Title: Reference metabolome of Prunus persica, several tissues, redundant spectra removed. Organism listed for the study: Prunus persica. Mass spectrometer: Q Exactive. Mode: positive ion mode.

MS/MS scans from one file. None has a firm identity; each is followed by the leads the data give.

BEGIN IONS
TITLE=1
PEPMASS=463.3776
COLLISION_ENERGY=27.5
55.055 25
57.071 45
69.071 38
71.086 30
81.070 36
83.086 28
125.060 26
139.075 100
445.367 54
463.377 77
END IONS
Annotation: Ion C29H51O4+, likely [M+H]+ of C29H50O4; structure open. Estimated probability 0.85.
Annotated peaks: 55.055: C4H7+ | 57.071: C4H9+ | 69.071: C5H9+ | 71.086: C5H11+ | 81.070: C6H9+ | 83.086: C6H11+ | 125.060: C7H9O2+ | 139.075: C8H11O2+ | 445.367: C29H49O3+ loss of H2O | 463.377: C29H51O4+ precursor
Chance of each structure for C29H50O4 [M+H]+: Alpha-Tocospiro A, CC(=O)C1(O)C(C)=C(C)C(=O)C12CCC(C)(CCCC(C)CCCC(C)CCCC(C)C)O2, p=15% | CC(=O)C12OC(C)(CCCC(C)CCCC(C)CCCC(C)C)CCC1(O)C(=O)C(C)=C2C, p=9% | CC1=C(CCC(C)(O)CCCC(C)CCCC(C)CCCC(C)C)C(=O)C2(C)OC2(C)C1=O, p=5% | CC1=C(C)C(=O)C2(C)OC(C)(CCCC(C)CCCC(C)CCCC(C)C)CCC2(O)C1=O, p=4% | CC1=C(C)C(=O)C2(CCC(C)(O)CCCC(C)CCCC(C)CCCC(C)C)OC2(C)C1=O, p=4% | not listed, p=63%

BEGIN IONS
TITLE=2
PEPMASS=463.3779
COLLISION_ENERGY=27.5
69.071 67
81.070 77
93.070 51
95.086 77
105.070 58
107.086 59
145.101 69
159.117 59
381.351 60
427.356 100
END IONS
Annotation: Ion C29H51O4+, likely [M+H]+ of C29H50O4; structure open. Estimated probability 0.91.
Annotated peaks: 69.071: C5H9+ | 81.070: C6H9+ | 93.070: C7H9+ | 95.086: C7H11+ | 105.070: C8H9+ | 107.086: C8H11+ | 145.101: C11H13+ | 159.117: C12H15+ | 381.351: C28H45+ loss of CH6O4

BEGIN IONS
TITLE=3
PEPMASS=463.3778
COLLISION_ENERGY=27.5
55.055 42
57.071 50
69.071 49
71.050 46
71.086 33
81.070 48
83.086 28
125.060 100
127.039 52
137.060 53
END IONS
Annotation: Ion C29H51O4+, likely [M+H]+ of C29H50O4; structure open. Estimated probability 0.84.
Annotated peaks: 55.055: C4H7+ | 57.071: C4H9+ | 69.071: C5H9+ | 71.050: C4H7O+ | 71.086: C5H11+ | 81.070: C6H9+ | 83.086: C6H11+ | 125.060: C7H9O2+ | 127.039: C6H7O3+ | 137.060: C8H9O2+
Chance of each structure for C29H50O4 [M+H]+: Alpha-Tocospiro A, CC(=O)C1(O)C(C)=C(C)C(=O)C12CCC(C)(CCCC(C)CCCC(C)CCCC(C)C)O2, p=25% | CC(=O)C12OC(C)(CCCC(C)CCCC(C)CCCC(C)C)CCC1(O)C(=O)C(C)=C2C, p=18% | CC1=C(C)C(=O)C2(CCC(C)(O)CCCC(C)CCCC(C)CCCC(C)C)OC2(C)C1=O, p=15% | not listed, p=42%

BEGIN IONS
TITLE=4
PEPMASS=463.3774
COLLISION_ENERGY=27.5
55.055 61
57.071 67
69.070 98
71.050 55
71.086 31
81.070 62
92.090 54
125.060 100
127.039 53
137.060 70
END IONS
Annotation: Ion C29H51O4+, likely [M+H]+ of C29H50O4; structure open. Estimated probability 0.82.
Annotated peaks: 55.055: C4H7+ | 57.071: C4H9+ | 69.070: C5H9+ | 71.050: C4H7O+ | 71.086: C5H11+ | 81.070: C6H9+ | 125.060: C7H9O2+ | 127.039: C6H7O3+ | 137.060: C8H9O2+
Chance of each structure for C29H50O4 [M+H]+: Alpha-Tocospiro A, CC(=O)C1(O)C(C)=C(C)C(=O)C12CCC(C)(CCCC(C)CCCC(C)CCCC(C)C)O2, p=24% | CC(=O)C12OC(C)(CCCC(C)CCCC(C)CCCC(C)C)CCC1(O)C(=O)C(C)=C2C, p=18% | CC1=C(C)C(=O)C2(CCC(C)(O)CCCC(C)CCCC(C)CCCC(C)C)OC2(C)C1=O, p=15% | not listed, p=43%

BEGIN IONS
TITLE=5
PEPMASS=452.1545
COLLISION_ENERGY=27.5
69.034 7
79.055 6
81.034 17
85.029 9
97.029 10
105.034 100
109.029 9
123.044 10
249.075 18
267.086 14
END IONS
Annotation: Tentatively COc1cc(C(=O)O)ccc1OC1OC(COC(=O)c2ccccc2)C(O)C(O)C1O or a related isomer (C21H22O10, [M+NH4]+). Estimated probability 0.52.
Annotated peaks: 69.034: C4H5O+ | 79.055: C6H7+ | 81.034: C5H5O+ | 85.029: C4H5O2+ | 97.029: C5H5O2+ | 105.034: C7H5O+ | 109.029: C6H5O2+ | 123.044: C7H7O2+ | 249.075: C13H13O5+ | 267.086: C13H15O6+
Chance of each structure for C21H22O10 [M+NH4]+: COc1cc(C(=O)O)ccc1OC1OC(COC(=O)c2ccccc2)C(O)C(O)C1O, p=28% | COc1ccc(OC2OC(COC(=O)c3ccccc3)C(O)C(O)C2O)c(C(=O)O)c1, p=4% | not listed, p=68%

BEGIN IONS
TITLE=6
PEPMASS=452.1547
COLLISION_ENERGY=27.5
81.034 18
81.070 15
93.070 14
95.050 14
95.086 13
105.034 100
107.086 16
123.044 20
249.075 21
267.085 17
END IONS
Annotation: Mass differences fit C8H13NO5 to 249.075. By mass alone: 123.044 C7H7O2+, 107.086 C8H11+, 95.086 C7H11+, 95.050 C6H7O+, 93.070 C7H9+, 81.070 C6H9+, 81.034 C5H5O+. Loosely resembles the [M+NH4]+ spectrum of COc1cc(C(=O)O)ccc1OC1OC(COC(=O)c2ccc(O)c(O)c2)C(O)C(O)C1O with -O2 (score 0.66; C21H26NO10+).

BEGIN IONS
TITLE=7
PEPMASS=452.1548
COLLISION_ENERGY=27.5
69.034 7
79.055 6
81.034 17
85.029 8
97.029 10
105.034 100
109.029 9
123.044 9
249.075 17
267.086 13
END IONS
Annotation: Tentatively COc1cc(C(=O)O)ccc1OC1OC(COC(=O)c2ccccc2)C(O)C(O)C1O or a related isomer (C21H22O10, [M+NH4]+). Estimated probability 0.52.
Annotated peaks: 69.034: C4H5O+ | 79.055: C6H7+ | 81.034: C5H5O+ | 85.029: C4H5O2+ | 97.029: C5H5O2+ | 105.034: C7H5O+ | 109.029: C6H5O2+ | 123.044: C7H7O2+ | 249.075: C13H13O5+ | 267.086: C13H15O6+
Chance of each structure for C21H22O10 [M+NH4]+: COc1cc(C(=O)O)ccc1OC1OC(COC(=O)c2ccccc2)C(O)C(O)C1O, p=28% | COc1ccc(OC2OC(COC(=O)c3ccccc3)C(O)C(O)C2O)c(C(=O)O)c1, p=4% | not listed, p=68%

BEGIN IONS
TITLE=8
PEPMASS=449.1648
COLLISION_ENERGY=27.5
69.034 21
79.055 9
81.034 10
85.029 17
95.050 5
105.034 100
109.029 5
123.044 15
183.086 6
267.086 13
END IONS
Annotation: Tentatively O=C(OCC1OC(OCC(O)C(O)C(O)C(O)CO)C(O)C(O)C1O)c1ccccc1 or a related isomer (C19H28O12, [M+H]+). Estimated probability 0.52.
Annotated peaks: 69.034: C4H5O+ | 79.055: C6H7+ | 81.034: C5H5O+ | 85.029: C4H5O2+ | 95.050: C6H7O+ | 105.034: C7H5O+ | 109.029: C6H5O2+ | 123.044: C7H7O2+ | 183.086: C6H15O6+ | 267.086: C13H15O6+
Chance of each structure for C19H28O12 [M+H]+: O=C(OCC1OC(OCC(O)C(O)C(O)C(O)CO)C(O)C(O)C1O)c1ccccc1, p=38% | O=C(OCC1OC(OC(C(O)CO)C(O)C(O)CO)C(O)C(O)C1O)c1ccccc1 (in silico), p=3% | not listed, p=59%

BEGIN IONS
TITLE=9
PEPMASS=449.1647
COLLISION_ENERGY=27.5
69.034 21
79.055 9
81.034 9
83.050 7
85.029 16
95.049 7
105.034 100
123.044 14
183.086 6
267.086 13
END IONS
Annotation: Tentatively O=C(OCC1OC(OCC(O)C(O)C(O)C(O)CO)C(O)C(O)C1O)c1ccccc1 or a related isomer (C19H28O12, [M+H]+). Estimated probability 0.52.
Annotated peaks: 69.034: C4H5O+ | 79.055: C6H7+ | 81.034: C5H5O+ | 83.050: C5H7O+ | 85.029: C4H5O2+ | 95.049: C6H7O+ | 105.034: C7H5O+ | 123.044: C7H7O2+ | 183.086: C6H15O6+ | 267.086: C13H15O6+
Chance of each structure for C19H28O12 [M+H]+: O=C(OCC1OC(OCC(O)C(O)C(O)C(O)CO)C(O)C(O)C1O)c1ccccc1, p=38% | O=C(OCC1OC(OC(C(O)CO)C(O)C(O)CO)C(O)C(O)C1O)c1ccccc1 (in silico), p=3% | not listed, p=59%

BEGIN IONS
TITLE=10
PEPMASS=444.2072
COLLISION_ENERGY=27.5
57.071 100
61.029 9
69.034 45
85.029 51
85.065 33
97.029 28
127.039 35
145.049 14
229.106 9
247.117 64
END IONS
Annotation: Tentatively CCC(C)C(=O)OC1C(O)C(CO)OC(OC2OC(CO)C(O)C(O)C2O)C1O or a related isomer (C17H30O12, [M+NH4]+). Estimated probability 0.58.
Annotated peaks: 57.071: C4H9+ | 61.029: C2H5O2+ | 69.034: C4H5O+ | 85.029: C4H5O2+ | 85.065: C5H9O+ | 97.029: C5H5O2+ | 127.039: C6H7O3+ | 145.049: C6H9O4+ | 247.117: C11H19O6+

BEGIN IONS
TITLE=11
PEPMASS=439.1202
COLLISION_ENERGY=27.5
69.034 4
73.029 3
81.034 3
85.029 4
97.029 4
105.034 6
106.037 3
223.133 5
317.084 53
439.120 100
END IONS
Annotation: Tentatively O=C(OC1OC(COC2OCC(O)C(O)C2O)C(O)C(O)C1O)c1ccccc1 or a related isomer (C18H24O11, [M+Na]+). Estimated probability 0.52.
Annotated peaks: 69.034: C4H5O+ | 73.029: C3H5O2+ | 81.034: C5H5O+ | 85.029: C4H5O2+ | 97.029: C5H5O2+ | 105.034: C7H5O+ | 223.133: C13H19O3+ | 317.084: C11H18NaO9+ | 439.120: C18H24NaO11+ precursor
Chance of each structure for C18H24O11 [M+Na]+: O=C(OC1OC(COC2OCC(O)C(O)C2O)C(O)C(O)C1O)c1ccccc1, p=39% | Paeonicluside, O=Cc1ccccc1OC1OC(COC2OCC(O)C(O)C2O)C(O)C(O)C1O, p=14% | not listed, p=47%

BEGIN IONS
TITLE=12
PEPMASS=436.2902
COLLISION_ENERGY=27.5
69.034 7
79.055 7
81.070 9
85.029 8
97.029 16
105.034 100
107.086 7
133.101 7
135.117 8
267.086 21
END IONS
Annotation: Formula candidates: C21H42NO8+ 0.72. If right, neutral C21H38O8, [M+NH4]+. If C21H42NO8+: fragment formulas: 135.117 C10H15+, 133.101 C10H13+, 107.086 C8H11+, 105.034 C7H5O+, 97.029 C5H5O2+, 85.029 C4H5O2+, 81.070 C6H9+, 79.055 C6H7+, 69.034 C4H5O+.

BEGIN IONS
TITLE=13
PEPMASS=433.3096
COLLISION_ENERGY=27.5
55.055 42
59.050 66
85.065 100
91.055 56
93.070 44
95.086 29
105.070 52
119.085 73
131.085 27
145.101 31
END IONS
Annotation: Best ion formula, uncertain: C30H41O2+. Estimated probability 0.81.
Annotated peaks: 55.055: C4H7+ | 59.050: C3H7O+ | 85.065: C5H9O+ | 91.055: C7H7+ | 93.070: C7H9+ | 95.086: C7H11+ | 105.070: C8H9+ | 119.085: C9H11+ | 131.085: C10H11+ | 145.101: C11H13+
Chance of each structure for C30H42O3 [M+H-H2O]+: CC(C=CC=C(C)C=CC1=C(C)CC(O)CC1(C)C)=CC=CC=C(C)C=CC(=O)C(C)(C)O, p=6% | CC(C=CC=C(C)C=CC12OC1(C)CC(O)CC2(C)C)=CC=CC=C(C)C=CC=C(C)CO (in silico), p=5% | not listed, p=89%

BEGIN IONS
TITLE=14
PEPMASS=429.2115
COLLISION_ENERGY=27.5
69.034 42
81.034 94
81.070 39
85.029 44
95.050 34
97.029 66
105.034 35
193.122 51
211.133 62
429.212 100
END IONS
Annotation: By mass alone: 97.029 C5H5O2+, 95.050 C6H7O+, 85.029 C4H5O2+, 81.070 C6H9+, 81.034 C5H5O+, 69.034 C4H5O+.

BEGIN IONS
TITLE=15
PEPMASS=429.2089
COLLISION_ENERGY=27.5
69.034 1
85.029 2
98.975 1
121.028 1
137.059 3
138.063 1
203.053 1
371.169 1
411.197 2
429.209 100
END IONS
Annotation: Best ion formula, uncertain: C19H34NaO9+. Estimated probability 0.61.
Annotated peaks: 69.034: C4H5O+ | 85.029: C4H5O2+ | 121.028: C7H5O2+ | 137.059: C8H9O2+ | 203.053: C6H12NaO6+ | 371.169: C16H28NaO8+ loss of C3H6O | 429.209: C19H34NaO9+ precursor

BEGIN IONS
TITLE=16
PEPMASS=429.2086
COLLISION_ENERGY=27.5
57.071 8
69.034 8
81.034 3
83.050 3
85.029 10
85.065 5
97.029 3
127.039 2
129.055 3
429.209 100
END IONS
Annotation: By mass alone: 129.055 C6H9O3+, 127.039 C6H7O3+, 97.029 C5H5O2+, 85.065 C5H9O+, 85.029 C4H5O2+, 83.050 C5H7O+, 81.034 C5H5O+, 69.034 C4H5O+.

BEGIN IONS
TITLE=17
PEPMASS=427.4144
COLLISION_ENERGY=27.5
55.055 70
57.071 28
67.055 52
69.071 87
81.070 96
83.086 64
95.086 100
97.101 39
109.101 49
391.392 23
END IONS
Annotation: Ion C27H55O3+, likely [M+H]+ of C27H54O3; structure open. Estimated probability 0.85.
Annotated peaks: 55.055: C4H7+ | 57.071: C4H9+ | 67.055: C5H7+ | 69.071: C5H9+ | 81.070: C6H9+ | 83.086: C6H11+ | 95.086: C7H11+ | 97.101: C7H13+ | 109.101: C8H13+

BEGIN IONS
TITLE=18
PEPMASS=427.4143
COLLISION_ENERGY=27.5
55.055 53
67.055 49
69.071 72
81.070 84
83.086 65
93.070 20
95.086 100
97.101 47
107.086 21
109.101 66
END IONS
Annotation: Ion C27H55O3+, likely [M+H]+ of C27H54O3; structure open. Estimated probability 0.85.
Annotated peaks: 55.055: C4H7+ | 67.055: C5H7+ | 69.071: C5H9+ | 81.070: C6H9+ | 83.086: C6H11+ | 93.070: C7H9+ | 95.086: C7H11+ | 97.101: C7H13+ | 107.086: C8H11+ | 109.101: C8H13+

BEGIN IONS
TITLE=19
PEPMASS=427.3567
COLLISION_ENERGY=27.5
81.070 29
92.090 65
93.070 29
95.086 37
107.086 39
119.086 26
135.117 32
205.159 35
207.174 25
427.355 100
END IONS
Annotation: By mass alone: 135.117 C10H15+, 119.086 C9H11+, 107.086 C8H11+, 95.086 C7H11+, 93.070 C7H9+, 81.070 C6H9+.

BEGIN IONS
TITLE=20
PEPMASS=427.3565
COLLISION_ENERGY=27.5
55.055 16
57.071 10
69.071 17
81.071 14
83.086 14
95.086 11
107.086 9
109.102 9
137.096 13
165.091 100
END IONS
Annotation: Ion C29H47O2+, likely [M+H]+ of C29H46O2; structure open. Estimated probability 0.84.
Annotated peaks: 55.055: C4H7+ | 57.071: C4H9+ | 69.071: C5H9+ | 81.071: C6H9+ | 83.086: C6H11+ | 95.086: C7H11+ | 107.086: C8H11+ | 109.102: C8H13+ | 137.096: C9H13O+ | 165.091: C10H13O2+
Chance of each structure for C29H46O2 [M+H]+: CC(C)=CCCC(C)=CCCC(C)CCCC1(C)CCc2c(C)c(O)c(C)c(C)c2O1, p=49% | not listed, p=51%

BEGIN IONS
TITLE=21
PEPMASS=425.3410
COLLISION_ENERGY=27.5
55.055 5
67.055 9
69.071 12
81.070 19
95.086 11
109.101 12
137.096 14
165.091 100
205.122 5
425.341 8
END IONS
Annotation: Tentatively alpha-Tocotrienol, CC(C)=CCCC(C)=CCCC(C)=CCCC1(C)CCc2c(C)c(O)c(C)c(C)c2O1 (C29H44O2, [M+H]+). Estimated probability 0.66.
Annotated peaks: 55.055: C4H7+ | 67.055: C5H7+ | 69.071: C5H9+ | 81.070: C6H9+ | 95.086: C7H11+ | 109.101: C8H13+ | 137.096: C9H13O+ | 165.091: C10H13O2+ | 205.122: C13H17O2+ | 425.341: C29H45O2+ precursor
Chance of each structure for C29H44O2 [M+H]+: alpha-Tocotrienol, CC(C)=CCCC(C)=CCCC(C)=CCCC1(C)CCc2c(C)c(O)c(C)c(C)c2O1, p=66% | C=CC(=C(C)CCC=C(C)CCCC(C)C)C1(C)CCc2c(C)c(O)c(C)c(C)c2O1, p=3% | not listed, p=31%

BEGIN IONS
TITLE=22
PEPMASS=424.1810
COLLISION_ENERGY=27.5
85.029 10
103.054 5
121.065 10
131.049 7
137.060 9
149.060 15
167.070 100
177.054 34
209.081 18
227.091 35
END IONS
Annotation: Tentatively COc1cc(C(O)C(CO)OC2OC(CO)C(O)C(O)C2O)cc(OC)c1O or a related isomer (C17H26O11, [M+NH4]+). Estimated probability 0.51.
Annotated peaks: 85.029: C4H5O2+ | 103.054: C8H7+ | 121.065: C8H9O+ | 131.049: C9H7O+ | 137.060: C8H9O2+ | 149.060: C9H9O2+ | 167.070: C9H11O3+ | 177.054: C10H9O3+ | 209.081: C11H13O4+ | 227.091: C11H15O5+
Chance of each structure for C17H26O11 [M+NH4]+: COc1cc(C(O)C(O)CO)cc(OC)c1OC1OC(CO)C(O)C(O)C1O, p=15% | COc1cc(C(O)C(CO)OC2OC(CO)C(O)C(O)C2O)cc(OC)c1O, p=13% | COc1cc(C(OC2OC(CO)C(O)C(O)C2O)C(O)CO)cc(OC)c1O, p=12% | COc1cc(C(O)C(O)COC2OC(CO)C(O)C(O)C2O)cc(OC)c1O, p=3% | not listed, p=57%

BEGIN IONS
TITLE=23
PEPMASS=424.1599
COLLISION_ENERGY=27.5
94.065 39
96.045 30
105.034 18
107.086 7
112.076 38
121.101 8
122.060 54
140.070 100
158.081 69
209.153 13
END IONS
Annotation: Best ion formula, uncertain: C20H26NO9+. Estimated probability 0.82.
Annotated peaks: 94.065: C6H8N+ | 96.045: C5H6NO+ | 105.034: C7H5O+ | 107.086: C8H11+ | 112.076: C6H10NO+ | 121.101: C9H13+ | 122.060: C7H8NO+ | 140.070: C7H10NO2+ | 158.081: C7H12NO3+ | 209.153: C13H21O2+

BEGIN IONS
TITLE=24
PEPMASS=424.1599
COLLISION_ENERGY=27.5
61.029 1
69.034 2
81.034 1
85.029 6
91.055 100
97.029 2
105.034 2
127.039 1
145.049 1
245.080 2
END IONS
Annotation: [M+NH4]+ of C20H22O9; probably trichocarpin, O=C(OCc1ccccc1)c1cc(O)ccc1OC1OC(CO)C(O)C(O)C1O or a near isomer. Estimated probability 0.84.
Annotated peaks: 85.029: C4H5O2+ | 91.055: C7H7+
Chance of each structure for C20H22O9 [M+NH4]+: trichocarpin, O=C(OCc1ccccc1)c1cc(O)ccc1OC1OC(CO)C(O)C(O)C1O, p=19% | O=C(OCc1ccccc1)c1c(O)cccc1OC1OC(CO)C(O)C(O)C1O, p=5% | O=C(OCc1ccccc1)c1ccc(O)c(OC2OC(CO)C(O)C(O)C2O)c1, p=3% | not listed, p=73%

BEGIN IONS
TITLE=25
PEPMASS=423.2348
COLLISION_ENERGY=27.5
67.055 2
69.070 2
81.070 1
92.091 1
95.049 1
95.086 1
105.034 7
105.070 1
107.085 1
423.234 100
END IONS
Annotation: Formula candidates: C21H36NaO7+ 0.52. If right, neutral C21H36O7, [M+Na]+. If C21H36NaO7+: peaks explained: 107.085 C8H11+, 105.070 C8H9+, 105.034 C7H5O+, 95.086 C7H11+, 95.049 C6H7O+, 81.070 C6H9+, 69.070 C5H9+, 67.055 C5H7+.

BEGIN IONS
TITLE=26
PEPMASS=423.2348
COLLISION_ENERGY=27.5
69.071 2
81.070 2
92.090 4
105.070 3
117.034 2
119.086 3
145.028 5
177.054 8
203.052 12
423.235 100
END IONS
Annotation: Best ion formula, uncertain: C21H36NaO7+. Estimated probability 0.80.
Annotated peaks: 69.071: C5H9+ | 81.070: C6H9+ | 105.070: C8H9+ | 117.034: C8H5O+ | 119.086: C9H11+ | 145.028: C9H5O2+ | 177.054: C10H9O3+ | 203.052: C6H12NaO6+ | 423.235: C21H36NaO7+ precursor

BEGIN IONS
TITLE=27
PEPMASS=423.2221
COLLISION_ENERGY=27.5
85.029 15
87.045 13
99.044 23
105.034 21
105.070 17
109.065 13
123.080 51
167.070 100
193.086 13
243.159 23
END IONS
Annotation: Best ion formula, uncertain: C19H35O10+. Estimated probability 0.59.
Annotated peaks: 85.029: C4H5O2+ | 87.045: C4H7O2+ | 99.044: C5H7O2+ | 105.034: C7H5O+ | 105.070: C8H9+ | 109.065: C7H9O+ | 123.080: C8H11O+ | 167.070: C9H11O3+ | 193.086: C11H13O3+ | 243.159: C13H23O4+

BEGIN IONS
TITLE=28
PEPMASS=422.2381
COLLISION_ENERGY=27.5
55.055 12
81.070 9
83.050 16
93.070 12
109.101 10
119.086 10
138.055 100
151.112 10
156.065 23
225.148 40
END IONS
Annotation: By mass alone: 151.112 C10H15O+, 119.086 C9H11+, 109.101 C8H13+, 93.070 C7H9+, 83.050 C5H7O+, 81.070 C6H9+.

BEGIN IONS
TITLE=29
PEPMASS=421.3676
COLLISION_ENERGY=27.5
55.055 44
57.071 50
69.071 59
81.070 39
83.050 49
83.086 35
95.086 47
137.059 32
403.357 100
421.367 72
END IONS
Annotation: Ion C27H49O3+, likely [M+H]+ of C27H48O3; structure open. Estimated probability 0.71.
Annotated peaks: 55.055: C4H7+ | 57.071: C4H9+ | 69.071: C5H9+ | 81.070: C6H9+ | 83.050: C5H7O+ | 83.086: C6H11+ | 95.086: C7H11+ | 137.059: C8H9O2+ | 403.357: C27H47O2+ loss of H2O | 421.367: C27H49O3+ precursor

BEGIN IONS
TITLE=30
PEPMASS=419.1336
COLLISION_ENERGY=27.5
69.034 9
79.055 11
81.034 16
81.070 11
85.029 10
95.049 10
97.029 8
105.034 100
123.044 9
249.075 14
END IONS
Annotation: Ion C21H23O9+, likely [M+H]+ of C21H22O9; structure open. Estimated probability 0.87.
Annotated peaks: 69.034: C4H5O+ | 79.055: C6H7+ | 81.034: C5H5O+ | 81.070: C6H9+ | 85.029: C4H5O2+ | 95.049: C6H7O+ | 97.029: C5H5O2+ | 105.034: C7H5O+ | 123.044: C7H7O2+ | 249.075: C13H13O5+
Chance of each structure for C21H22O9 [M+H]+: O=C(OCC1OC(OC(C(=O)O)c2ccccc2)C(O)C(O)C1O)c1ccccc1, p=32% | not listed, p=68%

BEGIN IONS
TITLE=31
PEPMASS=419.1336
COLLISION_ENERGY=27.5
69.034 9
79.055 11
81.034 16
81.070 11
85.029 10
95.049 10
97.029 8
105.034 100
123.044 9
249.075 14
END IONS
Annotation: Ion C21H23O9+, likely [M+H]+ of C21H22O9; structure open. Estimated probability 0.87.
Annotated peaks: 69.034: C4H5O+ | 79.055: C6H7+ | 81.034: C5H5O+ | 81.070: C6H9+ | 85.029: C4H5O2+ | 95.049: C6H7O+ | 97.029: C5H5O2+ | 105.034: C7H5O+ | 123.044: C7H7O2+ | 249.075: C13H13O5+
Chance of each structure for C21H22O9 [M+H]+: O=C(OCC1OC(OC(C(=O)O)c2ccccc2)C(O)C(O)C1O)c1ccccc1, p=32% | not listed, p=68%

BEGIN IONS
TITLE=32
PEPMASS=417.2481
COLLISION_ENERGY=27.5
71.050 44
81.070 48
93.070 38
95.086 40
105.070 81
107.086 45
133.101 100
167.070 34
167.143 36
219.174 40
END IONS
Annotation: Ion C21H37O8+, likely [M+H]+ of C21H36O8; structure open. Estimated probability 0.81.
Annotated peaks: 71.050: C4H7O+ | 81.070: C6H9+ | 93.070: C7H9+ | 95.086: C7H11+ | 105.070: C8H9+ | 107.086: C8H11+ | 133.101: C10H13+ | 167.070: C9H11O3+ | 167.143: C11H19O+ | 219.174: C15H23O+

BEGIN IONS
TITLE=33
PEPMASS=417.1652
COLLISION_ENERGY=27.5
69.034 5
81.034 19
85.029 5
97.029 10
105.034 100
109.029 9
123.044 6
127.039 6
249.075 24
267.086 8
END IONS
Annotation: Tentatively N#CC(OC1OC(COC(=O)c2ccccc2)C(O)C(O)C1O)c1ccccc1 or a related isomer (C21H21NO7, [M+NH4]+). Estimated probability 0.67.
Annotated peaks: 69.034: C4H5O+ | 81.034: C5H5O+ | 85.029: C4H5O2+ | 97.029: C5H5O2+ | 105.034: C7H5O+ | 109.029: C6H5O2+ | 123.044: C7H7O2+ | 127.039: C6H7O3+ | 249.075: C13H13O5+
Chance of each structure for C21H21NO7 [M+NH4]+: N#CC(OC1OC(COC(=O)c2ccccc2)C(O)C(O)C1O)c1ccccc1, p=67% | not listed, p=33%

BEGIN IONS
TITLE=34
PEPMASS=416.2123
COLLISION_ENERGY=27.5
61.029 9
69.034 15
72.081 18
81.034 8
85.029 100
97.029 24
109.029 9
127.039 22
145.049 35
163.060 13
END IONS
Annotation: Tentatively CCCCOC1OC(CO)C(OC2OC(CO)C(O)C(O)C2O)C(O)C1O or a related isomer (C16H30O11, [M+NH4]+). Estimated probability 0.52.
Annotated peaks: 61.029: C2H5O2+ | 69.034: C4H5O+ | 81.034: C5H5O+ | 85.029: C4H5O2+ | 97.029: C5H5O2+ | 109.029: C6H5O2+ | 127.039: C6H7O3+ | 145.049: C6H9O4+ | 163.060: C6H11O5+
Chance of each structure for C16H30O11 [M+NH4]+: CCCCOC1OC(CO)C(OC2OC(CO)C(O)C(O)C2O)C(O)C1O, p=34% | not listed, p=66%
